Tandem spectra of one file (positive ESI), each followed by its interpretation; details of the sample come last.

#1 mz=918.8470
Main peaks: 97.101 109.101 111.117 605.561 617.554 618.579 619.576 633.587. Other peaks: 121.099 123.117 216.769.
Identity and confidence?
Best ion formula, uncertain: C58H112NO6+. The spectrum may be mixed. Elutes at 1300 s. CE 30.

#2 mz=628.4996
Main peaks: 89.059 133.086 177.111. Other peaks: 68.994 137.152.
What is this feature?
Tentatively CCCCCCCCCCCCCCOCCOCCOCCOCCOCCOCCOCCOCCOCCO or a related isomer (C32H66O10, [M+NH4]+). Likely class: Organooxygen compounds. Elutes at 1300 s. CE 30.
Candidates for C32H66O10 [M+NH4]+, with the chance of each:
CCCCCCCCCCCCCCOCCOCCOCCOCCOCCOCCOCCOCCOCCO: 0.65
none of these: 0.35
Peak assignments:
89.059 = C4H9O2+
133.086 = C6H13O3+
177.111 = C8H17O4+

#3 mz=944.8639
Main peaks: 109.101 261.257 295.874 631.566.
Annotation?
Likely formula C60H110O6 ([M+NH4]+, ion C60H114NO6+). Likely class: Glycerolipids. The spectrum may be mixed. Elutes at 1300 s. CE 30.
Peak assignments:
109.101 = C8H13+
261.257 = C19H33+
631.566 = C41H75O4+

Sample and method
Species: Caenorhabditis elegans
Acquired on: Thermo Orbitrap ID-X Tribrid
Study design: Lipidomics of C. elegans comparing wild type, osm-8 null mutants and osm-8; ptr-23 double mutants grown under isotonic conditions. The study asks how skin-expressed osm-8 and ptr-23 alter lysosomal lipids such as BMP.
Sample: method: positive mode lipidomics, C18; time: day 1 adult; medium: NGM plates with OP50, 51 mM NaCl; genotype: osm-8(dr170) mutant; material: whole worms (day 1 adults)
Project: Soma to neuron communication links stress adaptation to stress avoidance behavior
